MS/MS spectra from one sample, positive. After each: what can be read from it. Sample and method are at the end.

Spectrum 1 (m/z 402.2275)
301.1197[8.1]
265.1069[1.4]
237.1119[4.9] C13H17O4+
137.0596[2.1]
129.0547[3.3]
120.0525[9.1]
119.0492[100.0] C8H7O+
111.0443[5.9] C6H7O2+
105.0701[3.2]
83.0497[2.7]
81.0341[1.8]
69.0342[3.7]
What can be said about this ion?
Ion formula probably C23H32NO5+. Elutes at 4.1 min. Collision energy 30.

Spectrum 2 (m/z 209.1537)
209.1533[100.0] C13H21O2+ precursor
191.1426[3.1] C13H19O+ (loss of H2O)
167.1065[8.4] C10H15O2+ (loss of C3H6)
163.1480[2.8] C12H19+ (loss of CH2O2)
153.0908[17.8] C9H13O2+ (loss of C4H8)
151.1115[2.7] C10H15O+ (loss of C3H6O)
141.0003[13.4]
135.1167[3.3] C10H15+ (loss of C3H6O2)
125.0959[2.6] C8H13O+ (loss of C5H8O)
123.1169[5.0]
121.1012[4.8] C9H13+ (loss of C4H8O2)
119.0492[6.4]
109.1014[6.1] C8H13+
107.0858[5.6] C8H11+
95.0860[3.8] C7H11+
95.0495[5.8] C6H7O+
71.0499[7.0] C4H7O+
57.0707[12.8] C4H9+
What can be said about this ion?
C13H21O2+; most likely C13H20O2 as [M+H]+. No structure assigned. Elutes at 4.1 min. Collision energy 30.

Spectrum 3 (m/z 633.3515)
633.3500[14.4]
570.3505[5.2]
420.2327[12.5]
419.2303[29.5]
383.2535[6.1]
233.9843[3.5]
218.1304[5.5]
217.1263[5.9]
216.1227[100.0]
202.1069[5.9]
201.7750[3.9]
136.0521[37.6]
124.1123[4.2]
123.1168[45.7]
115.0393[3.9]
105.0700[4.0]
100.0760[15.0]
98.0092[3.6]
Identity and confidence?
Fragments with one fitting formula: 100.0760 C5H10NO+. Elutes at 4.1 min. Collision energy 30.

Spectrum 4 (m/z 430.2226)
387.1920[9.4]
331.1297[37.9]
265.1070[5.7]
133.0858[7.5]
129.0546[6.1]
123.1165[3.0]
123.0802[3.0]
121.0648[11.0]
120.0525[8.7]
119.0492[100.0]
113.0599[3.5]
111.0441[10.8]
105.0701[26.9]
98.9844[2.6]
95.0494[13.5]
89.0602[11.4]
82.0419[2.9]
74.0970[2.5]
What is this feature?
Fragments with one fitting formula: 133.0858 C6H13O3+, 129.0546 C6H9O3+, 121.0648 C8H9O+, 111.0441 C6H7O2+, 105.0701 C8H9+, 95.0494 C6H7O+, 89.0602 C4H9O2+. Elutes at 4.2 min. Collision energy 30.

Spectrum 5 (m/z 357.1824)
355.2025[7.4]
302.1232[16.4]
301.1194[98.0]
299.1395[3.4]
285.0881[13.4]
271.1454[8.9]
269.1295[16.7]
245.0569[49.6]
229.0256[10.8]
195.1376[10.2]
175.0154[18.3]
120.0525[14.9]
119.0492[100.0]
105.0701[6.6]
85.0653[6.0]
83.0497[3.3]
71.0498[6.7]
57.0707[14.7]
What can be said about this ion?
Tentative formulas, best first: C23H26NaO2+ (77% of fragment height). Fragments with one fitting formula: 105.0701 C8H9+, 85.0653 C5H9O+, 71.0498 C4H7O+. Elutes at 4.2 min. Collision energy 30.

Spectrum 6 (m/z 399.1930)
399.1921[15.9] C22H27N2O5+ precursor
337.1559[5.8] C20H21N2O3+ (loss of C2H6O2)
299.1401[2.0]
282.0963[2.4]
281.0932[28.1] C16H13N2O3+
225.0306[17.2]
211.0362[6.0] C8H7N2O5+
195.1379[2.5]
147.1169[2.5]
129.0546[2.4]
119.0492[100.0] C8H7O+
113.0598[2.1]
111.0443[4.5] C6H7O2+
105.0701[11.4] C8H9+
101.0601[7.4] C5H9O2+
83.0497[5.4] C5H7O+
81.0340[2.4]
57.0707[10.6] C4H9+
What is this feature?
Ion formula probably C22H27N2O5+. Elutes at 4.2 min. Collision energy 30.

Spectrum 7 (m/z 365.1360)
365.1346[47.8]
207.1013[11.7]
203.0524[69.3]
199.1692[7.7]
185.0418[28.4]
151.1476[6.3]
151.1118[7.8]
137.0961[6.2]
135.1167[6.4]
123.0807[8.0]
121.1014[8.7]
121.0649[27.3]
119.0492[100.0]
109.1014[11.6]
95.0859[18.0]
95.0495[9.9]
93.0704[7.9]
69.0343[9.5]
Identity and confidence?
Fragments with one fitting formula: 151.1118 C10H15O+, 137.0961 C9H13O+, 135.1167 C10H15+, 123.0807 C8H11O+, 121.1014 C9H13+, 121.0649 C8H9O+, 109.1014 C8H13+, 95.0859 C7H11+, 95.0495 C6H7O+, 93.0704 C7H9+. The spectrum may be mixed. Elutes at 4.2 min. Collision energy 30.

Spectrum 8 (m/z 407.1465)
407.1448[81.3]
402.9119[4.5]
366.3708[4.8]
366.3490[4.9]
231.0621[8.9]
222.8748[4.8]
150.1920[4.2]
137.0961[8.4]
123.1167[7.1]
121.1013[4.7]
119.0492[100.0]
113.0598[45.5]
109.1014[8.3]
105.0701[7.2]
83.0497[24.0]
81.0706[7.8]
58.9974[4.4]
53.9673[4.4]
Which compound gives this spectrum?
Tentative formulas, best first: C22H24NaO6+ (63% of fragment height). Fragments with one fitting formula: 137.0961 C9H13O+, 113.0598 C6H9O2+, 109.1014 C8H13+, 105.0701 C8H9+, 83.0497 C5H7O+, 81.0706 C6H9+. Elutes at 4.2 min. Collision energy 30.

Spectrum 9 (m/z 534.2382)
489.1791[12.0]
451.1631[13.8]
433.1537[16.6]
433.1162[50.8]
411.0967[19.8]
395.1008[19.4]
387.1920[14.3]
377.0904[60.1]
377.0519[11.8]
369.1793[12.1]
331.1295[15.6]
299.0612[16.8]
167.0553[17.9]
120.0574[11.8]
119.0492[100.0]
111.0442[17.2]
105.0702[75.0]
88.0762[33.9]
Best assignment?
Fragments with one fitting formula: 111.0442 C6H7O2+, 105.0702 C8H9+, 88.0762 C4H10NO+. Elutes at 4.2 min. Collision energy 30.

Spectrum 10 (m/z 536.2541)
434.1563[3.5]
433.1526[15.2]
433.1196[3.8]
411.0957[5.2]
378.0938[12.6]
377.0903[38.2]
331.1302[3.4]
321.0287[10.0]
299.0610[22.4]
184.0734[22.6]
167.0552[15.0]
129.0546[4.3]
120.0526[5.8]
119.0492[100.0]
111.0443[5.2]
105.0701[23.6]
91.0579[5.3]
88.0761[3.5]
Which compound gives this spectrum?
Fragments with one fitting formula: 111.0443 C6H7O2+, 105.0701 C8H9+. Elutes at 4.2 min. Collision energy 30.

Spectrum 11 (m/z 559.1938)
559.1918[16.6] C30H32NaO9+ precursor
497.0552[2.9]
423.1405[24.1]
406.2154[2.8]
369.8474[2.9]
305.1007[2.7]
265.1066[4.5] C14H17O5+
222.0135[13.7] C8H7NaO6+•
191.9195[3.0]
129.0546[3.7]
123.1170[3.4]
120.9659[2.7]
120.0524[5.4]
119.0491[100.0] C8H7O+
113.8431[2.8]
105.0701[6.2] C8H9+
97.0652[2.6]
89.0601[4.3] C4H9O2+
What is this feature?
C30H32NaO9+; most likely C30H32O9 as [M+Na]+. No structure assigned. Class: Benzene and substituted derivatives. Elutes at 4.3 min. Collision energy 30.

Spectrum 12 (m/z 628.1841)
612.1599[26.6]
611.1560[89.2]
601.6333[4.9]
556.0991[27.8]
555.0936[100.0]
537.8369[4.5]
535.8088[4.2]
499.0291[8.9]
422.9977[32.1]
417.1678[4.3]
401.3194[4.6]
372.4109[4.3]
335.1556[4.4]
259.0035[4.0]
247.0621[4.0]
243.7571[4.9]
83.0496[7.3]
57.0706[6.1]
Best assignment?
Tentative formulas, best first: C29H35NNaO11S+ (52% of fragment height); C29H33F3NO9S+ (52% of fragment height). If right, neutral C29H35NO11S, [M+Na]+. If C29H35NNaO11S+: main product ions: 611.1560 C29H32NaO11S+, 555.0936 C25H24NaO11S+, 417.1678 C24H26NaO5+, 83.0496 C5H7O+, 57.0706 C4H9+. Elutes at 4.3 min. Collision energy 30.

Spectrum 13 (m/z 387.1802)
331.1299[6.2]
275.0674[1.2]
268.2628[1.8]
231.0778[1.3]
175.0152[2.5]
121.0648[2.9]
119.0492[8.1] C8H7O+
106.0734[8.7]
105.0701[100.0] C8H9+
83.0496[2.0]
69.0342[1.3]
Best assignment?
[M+H]+ of C22H26O6; a weak lead is Cc1ccc(C2OC3COC(c4ccc(C)cc4)OC3C(C(O)CO)O2)cc1 or something close to it. Elutes at 4.3 min. Collision energy 30.
Structure candidates for C22H26O6 [M+H]+, most likely first: Cc1ccc(C2OC3COC(c4ccc(C)cc4)OC3C(C(O)CO)O2)cc1: 31% | Cc1ccc(C2OCC(C3OC(c4ccc(C)cc4)OC3C(O)CO)O2)cc1: 5% | Cc1ccc(C2OCC(C(O)C(O)C3COC(c4ccc(C)cc4)O3)O2)cc1: 4% | not listed: 60%

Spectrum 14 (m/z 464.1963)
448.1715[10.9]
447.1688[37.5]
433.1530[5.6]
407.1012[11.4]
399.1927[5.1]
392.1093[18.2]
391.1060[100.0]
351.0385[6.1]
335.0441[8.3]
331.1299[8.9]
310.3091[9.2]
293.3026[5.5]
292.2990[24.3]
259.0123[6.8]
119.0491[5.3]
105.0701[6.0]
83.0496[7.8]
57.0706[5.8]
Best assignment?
Tentative formulas, best first: C20H34NO9S+ (62% of fragment height). Fragments with one fitting formula: 105.0701 C8H9+, 83.0496 C5H7O+, 57.0706 C4H9+. Elutes at 4.3 min. Collision energy 30.

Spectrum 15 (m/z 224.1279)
224.1277[100.0] C12H18NO3+ precursor
169.0858[7.1] C9H13O3+ (loss of C3H5N)
165.0544[46.3] C9H9O3+ (loss of C3H9N)
149.1325[5.5] C11H17+ (loss of CHNO3)
123.1169[7.4]
121.0648[16.4] C8H9O+
120.0524[11.7]
119.0492[11.6] C8H7O+
109.1014[10.0] C8H13+
95.0858[9.9] C7H11+
93.0703[14.1] C7H9+
83.0860[7.5] C6H11+
81.0704[5.1] C6H9+
79.0548[5.3] C6H7+
69.0706[8.6] C5H9+
60.0816[5.6] C3H10N+
58.0660[13.4] C3H8N+
57.0707[7.6] C4H9+
Which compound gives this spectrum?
Ion formula probably C12H18NO3+. Elutes at 4.3 min. Collision energy 30.

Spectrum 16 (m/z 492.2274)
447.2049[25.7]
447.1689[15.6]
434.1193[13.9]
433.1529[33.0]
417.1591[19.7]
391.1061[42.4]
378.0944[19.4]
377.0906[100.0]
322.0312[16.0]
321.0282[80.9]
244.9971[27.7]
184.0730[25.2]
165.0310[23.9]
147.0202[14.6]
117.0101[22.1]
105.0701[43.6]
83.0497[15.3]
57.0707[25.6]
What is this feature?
Fragments with one fitting formula: 105.0701 C8H9+, 83.0497 C5H7O+. Elutes at 4.3 min. Collision energy 30.

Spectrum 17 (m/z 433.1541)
378.0939[13.0]
377.0905[70.8]
331.1298[15.8]
322.0313[14.6]
321.0282[100.0] C11H15O7P2+
241.0620[3.8]
184.0731[3.8]
175.0150[11.2] C6H8O4P+
165.0309[18.6] C5H10O4P+
147.0204[18.1] C5H8O3P+
124.9998[3.8]
119.0492[13.1] C8H7O+
117.0101[63.1]
105.0701[14.9] C8H9+
89.0602[7.2] C4H9O2+
86.0970[5.1]
83.0497[15.8] C5H7O+
57.0707[24.7] C4H9+
Best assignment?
Ion formula probably C19H31O7P2+. Elutes at 4.3 min. Collision energy 30.
Structure candidates for C19H30O7P2 [M+H]+, most likely first: CC(C)(C)c1ccc(OP2(=O)OCC3(COP(=O)(O)C3)CO2)c(C(C)(C)C)c1 (in silico): 16% | not listed: 84%

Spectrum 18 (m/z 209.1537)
209.1533[100.0] C13H21O2+ precursor
207.1741[2.6]
191.1427[2.9] C13H19O+ (loss of H2O)
167.1064[8.2] C10H15O2+ (loss of C3H6)
153.0909[21.8] C9H13O2+ (loss of C4H8)
149.0959[2.7] C10H13O+ (loss of C3H8O)
141.0003[12.8]
135.1167[2.9] C10H15+ (loss of C3H6O2)
123.1169[5.8]
121.1012[4.5] C9H13+ (loss of C4H8O2)
119.0492[11.8]
109.1014[5.5] C8H13+
107.0858[6.3] C8H11+
95.0860[3.4] C7H11+
95.0495[5.8] C6H7O+
71.0498[3.5] C4H7O+
69.0706[2.7] C5H9+
57.0707[14.0] C4H9+
Best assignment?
C13H21O2+; most likely C13H20O2 as [M+H]+. No structure assigned. Elutes at 4.3 min. Collision energy 30.

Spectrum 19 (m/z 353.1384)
271.1459[2.8]
269.1299[4.0]
195.1382[1.3]
137.0959[1.4]
125.0962[1.6]
123.1168[3.1]
121.1012[1.6]
120.0525[8.2]
119.0492[100.0] C8H7O+
109.1014[3.5]
105.0701[1.7]
103.0757[1.4]
99.0809[6.1] C6H11O+
95.0858[1.7]
83.0861[1.4]
83.0497[4.4] C5H7O+
81.0705[1.2]
69.0707[2.8]
Annotation?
C21H21O5+; most likely C21H20O5 as [M+H]+. No structure assigned. Elutes at 4.3 min. Collision energy 30.
Structure candidates for C21H20O5 [M+H]+, most likely first: Cc1ccccc1C(=O)Oc1ccc2oc(C)c(C(=O)OC(C)C)c2c1: 12% | Cc1ccc(C(=O)Oc2ccc3oc(C)c(C(=O)OC(C)C)c3c2)cc1: 5% | not listed: 83%

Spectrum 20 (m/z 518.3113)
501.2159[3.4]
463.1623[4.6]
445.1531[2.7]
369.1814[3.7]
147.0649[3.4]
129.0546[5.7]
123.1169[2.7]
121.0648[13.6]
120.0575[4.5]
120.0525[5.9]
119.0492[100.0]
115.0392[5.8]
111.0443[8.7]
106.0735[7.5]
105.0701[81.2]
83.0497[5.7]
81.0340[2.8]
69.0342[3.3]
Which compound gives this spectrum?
Tentative formulas, best first: C29H44NO7+ (75% of fragment height). If C29H44NO7+: assigned ions: 129.0546 C6H9O3+, 121.0648 C8H9O+, 119.0492 C8H7O+, 115.0392 C5H7O3+, 111.0443 C6H7O2+, 105.0701 C8H9+, 83.0497 C5H7O+. Elutes at 4.3 min. Collision energy 30.

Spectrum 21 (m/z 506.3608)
506.3599[23.6] C26H53NO6P+ precursor
489.1795[7.9]
449.1482[8.2]
433.1528[16.1]
433.1165[30.0]
377.0906[41.2]
321.0286[9.9]
240.0991[12.3] C8H19NO5P+
184.0732[26.7] C5H15NO4P+
181.0255[14.0] C5H10O5P+
124.9997[8.4] C2H6O4P+
119.0493[12.8] C8H7O+
105.0702[10.0] C8H9+
104.1073[100.0] C5H14NO+
86.0970[22.0] C5H12N+
83.0496[6.6] C5H7O+
60.0816[7.1] C3H10N+
57.0707[7.8] C4H9+
Annotation?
Likely the lipid LPC O-18:2 (C26H52NO6P, [M+H]+). Elutes at 4.3 min. Collision energy 30.

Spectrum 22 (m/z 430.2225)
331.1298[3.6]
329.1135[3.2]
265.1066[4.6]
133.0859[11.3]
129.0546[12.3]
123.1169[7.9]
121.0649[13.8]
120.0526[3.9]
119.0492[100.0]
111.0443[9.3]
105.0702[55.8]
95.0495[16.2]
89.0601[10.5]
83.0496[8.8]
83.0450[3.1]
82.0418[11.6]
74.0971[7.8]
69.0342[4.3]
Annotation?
Tentative formulas, best first: C24H32NO6+ (89% of fragment height). If C24H32NO6+: peaks explained: 265.1066 C14H17O5+, 129.0546 C6H9O3+, 121.0649 C8H9O+, 119.0492 C8H7O+, 111.0443 C6H7O2+, 105.0702 C8H9+, 95.0495 C6H7O+, 83.0496 C5H7O+, 69.0342 C4H5O+. Elutes at 4.3 min. Collision energy 30.

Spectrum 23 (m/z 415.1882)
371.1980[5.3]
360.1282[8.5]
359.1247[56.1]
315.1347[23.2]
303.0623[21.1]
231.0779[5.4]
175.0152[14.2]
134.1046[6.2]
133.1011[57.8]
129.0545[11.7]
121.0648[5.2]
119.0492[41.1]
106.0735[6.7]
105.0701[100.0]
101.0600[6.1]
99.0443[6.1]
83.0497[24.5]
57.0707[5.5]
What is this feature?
Tentative formulas, best first: C25H28NaO4+ (81% of fragment height). Fragments with one fitting formula: 133.1011 C10H13+, 129.0545 C6H9O3+, 121.0648 C8H9O+, 105.0701 C8H9+, 101.0600 C5H9O2+, 99.0443 C5H7O2+, 83.0497 C5H7O+. The spectrum may be mixed. Elutes at 4.3 min. Collision energy 30.

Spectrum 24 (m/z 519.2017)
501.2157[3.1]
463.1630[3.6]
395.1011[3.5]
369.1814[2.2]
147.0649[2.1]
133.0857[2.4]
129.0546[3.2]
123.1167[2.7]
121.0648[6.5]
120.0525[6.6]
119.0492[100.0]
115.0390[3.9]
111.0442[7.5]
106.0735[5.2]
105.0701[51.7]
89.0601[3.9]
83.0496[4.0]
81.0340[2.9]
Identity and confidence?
Tentative formulas, best first: C29H28N4NaO4+ (92% of fragment height). Fragments with one fitting formula: 121.0648 C8H9O+, 111.0442 C6H7O2+, 105.0701 C8H9+. Elutes at 4.4 min. Collision energy 30.

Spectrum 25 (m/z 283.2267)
266.2839[23.9]
266.2191[14.8]
265.2156[50.9]
195.1378[70.2] C12H19O2+ (loss of C5H12O)
177.0884[14.8]
149.1324[15.1] C11H17+
135.1167[25.1] C10H15+
123.1170[23.2]
121.1012[16.1] C9H13+
119.0492[100.0] C8H7O+
111.0806[14.8] C7H11O+
109.1013[46.7] C8H13+
107.0858[15.3] C8H11+
95.0859[42.1] C7H11+
83.0860[19.0] C6H11+
81.0705[23.2] C6H9+
69.0706[21.9] C5H9+
57.0707[16.9] C4H9+
Identity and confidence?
C17H31O3+; most likely C17H30O3 as [M+H]+. No structure assigned. Elutes at 4.4 min. Collision energy 30.

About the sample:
Species: Cricetulus griseus
Mass spectrometer: Thermo Q Exactive Orbitrap
Sample: extract: acidified chloroform/methanol (1:2); material: Golgi membrane from CHO cells; Golgi membrane sample; chromatography: Reversed phase; ACQUITY BEH C8 column (2.1 × 100 mm, 1.7 µm)
Title: Analysis of short chain phosphatidylcholine (PC) on the Golgi membrane
